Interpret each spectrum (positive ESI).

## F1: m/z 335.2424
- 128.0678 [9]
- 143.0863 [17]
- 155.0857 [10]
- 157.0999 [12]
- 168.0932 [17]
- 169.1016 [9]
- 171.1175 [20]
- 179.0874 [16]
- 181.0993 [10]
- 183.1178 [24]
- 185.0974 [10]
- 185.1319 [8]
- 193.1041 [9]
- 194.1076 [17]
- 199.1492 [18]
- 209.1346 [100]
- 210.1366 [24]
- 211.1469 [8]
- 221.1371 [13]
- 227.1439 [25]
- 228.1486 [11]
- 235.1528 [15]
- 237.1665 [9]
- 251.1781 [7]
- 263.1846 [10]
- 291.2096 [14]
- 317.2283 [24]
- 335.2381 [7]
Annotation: Ion formula C24H31O+; adduct and structure open. (p = 0.90). RT 5.1 min.
Peak assignments: 335.2381: C24H31O+ (precursor); 317.2283: C24H29+ loss of H2O; 291.2096: C22H27+ loss of C2H4O; 251.1781: C19H23+ loss of C5H8O; 227.1439: C16H19O+; 211.1469: C16H19+; 199.1492: C15H19+; 185.1319: C14H17+; 183.1178: C14H15+; 181.0993: C14H13+; 171.1175: C13H15+; 169.1016: C13H13+; 157.0999: C12H13+; 155.0857: C12H11+; 143.0863: C11H11+

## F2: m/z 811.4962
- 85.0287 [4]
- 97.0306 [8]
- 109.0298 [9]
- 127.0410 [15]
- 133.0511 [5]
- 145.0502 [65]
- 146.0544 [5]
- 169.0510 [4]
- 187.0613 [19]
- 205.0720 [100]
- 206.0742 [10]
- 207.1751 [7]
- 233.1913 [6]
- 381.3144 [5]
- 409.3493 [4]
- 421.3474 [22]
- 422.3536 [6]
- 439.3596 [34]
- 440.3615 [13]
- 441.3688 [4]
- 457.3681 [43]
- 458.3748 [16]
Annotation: Likely formula C43H70O14 ([M+H]+, ion C43H71O14+). (p = 0.90). RT 5.6 min.
Peak assignments: 457.3681: C30H49O3+; 441.3688: C30H49O2+; 439.3596: C30H47O2+; 381.3144: C27H41O+; 233.1913: C16H25O+; 207.1751: C14H23O+; 145.0502: C6H9O4+; 85.0287: C4H5O2+

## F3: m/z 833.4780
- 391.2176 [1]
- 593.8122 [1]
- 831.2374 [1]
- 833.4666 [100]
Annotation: Ion formula C43H70NaO14+; adduct and structure open. This ion alone may not settle the call. RT 5.6 min.

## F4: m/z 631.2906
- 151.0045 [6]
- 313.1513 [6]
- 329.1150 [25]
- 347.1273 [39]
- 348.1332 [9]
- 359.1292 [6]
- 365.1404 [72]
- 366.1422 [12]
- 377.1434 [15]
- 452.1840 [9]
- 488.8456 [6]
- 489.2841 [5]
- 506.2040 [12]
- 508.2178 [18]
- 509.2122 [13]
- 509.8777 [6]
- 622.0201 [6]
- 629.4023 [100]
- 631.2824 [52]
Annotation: Ion formula probably C33H44KN4O6+. This ion alone may not settle the call. (p = 0.60). RT 5.7 min.

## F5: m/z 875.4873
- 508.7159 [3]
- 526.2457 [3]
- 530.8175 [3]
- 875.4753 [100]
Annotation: Ion formula probably C45H72NaO15+. This ion alone may not settle the call. RT 6.0 min.

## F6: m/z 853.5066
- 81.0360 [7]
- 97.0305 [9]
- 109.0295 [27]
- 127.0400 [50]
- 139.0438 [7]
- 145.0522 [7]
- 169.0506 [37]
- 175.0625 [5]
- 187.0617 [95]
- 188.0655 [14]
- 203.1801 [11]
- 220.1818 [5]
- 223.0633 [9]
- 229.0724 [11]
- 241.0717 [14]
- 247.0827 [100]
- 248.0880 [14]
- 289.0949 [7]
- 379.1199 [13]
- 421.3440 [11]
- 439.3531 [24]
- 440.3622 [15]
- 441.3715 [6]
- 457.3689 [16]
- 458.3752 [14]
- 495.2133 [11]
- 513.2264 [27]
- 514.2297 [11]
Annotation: Likely formula C45H72O15 ([M+H]+, ion C45H73O15+). (p = 0.89). RT 6.0 min.
Peak assignments: 513.2264: C25H37O11+; 457.3689: C30H49O3+; 441.3715: C30H49O2+; 439.3531: C30H47O2+; 421.3440: C30H45O+; 247.0827: C10H15O7+; 241.0717: C11H13O6+; 203.1801: C15H23+; 169.0506: C8H9O4+; 127.0400: C6H7O3+; 109.0295: C6H5O2+

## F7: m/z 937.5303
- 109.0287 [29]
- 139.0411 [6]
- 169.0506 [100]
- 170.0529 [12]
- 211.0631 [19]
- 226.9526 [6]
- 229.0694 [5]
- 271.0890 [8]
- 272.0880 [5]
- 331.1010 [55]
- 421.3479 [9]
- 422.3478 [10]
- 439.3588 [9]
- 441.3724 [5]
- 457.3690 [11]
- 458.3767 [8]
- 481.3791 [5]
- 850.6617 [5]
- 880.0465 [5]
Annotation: Likely formula C49H76O17 ([M+H]+, ion C49H77O17+). (p = 0.84). RT 6.9 min.
Peak assignments: 481.3791: C36H49+; 457.3690: C30H49O3+; 441.3724: C30H49O2+; 439.3588: C30H47O2+; 331.1010: C14H19O9+; 229.0694: C10H13O6+; 169.0506: C8H9O4+; 109.0287: C6H5O2+

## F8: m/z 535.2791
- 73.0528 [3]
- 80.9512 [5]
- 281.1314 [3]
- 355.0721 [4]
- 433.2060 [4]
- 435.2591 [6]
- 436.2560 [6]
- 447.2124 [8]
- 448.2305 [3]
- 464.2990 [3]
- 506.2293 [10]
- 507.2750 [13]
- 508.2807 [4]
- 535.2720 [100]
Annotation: Likely siloxane background ion. A better scan would help confirm this. (p = 0.91). RT 9.0 min.

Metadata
Source: Homo sapiens
MS platform: maXis
Preparation in this study: Fecal extracts analysed by C18 reversed-phase UHPLC coupled to a high-resolution Q-Exactive mass spectrometer.
Clinical group: Crohn's disease
Material: feces
Dataset: IBD Severity Part 2 Human Samples
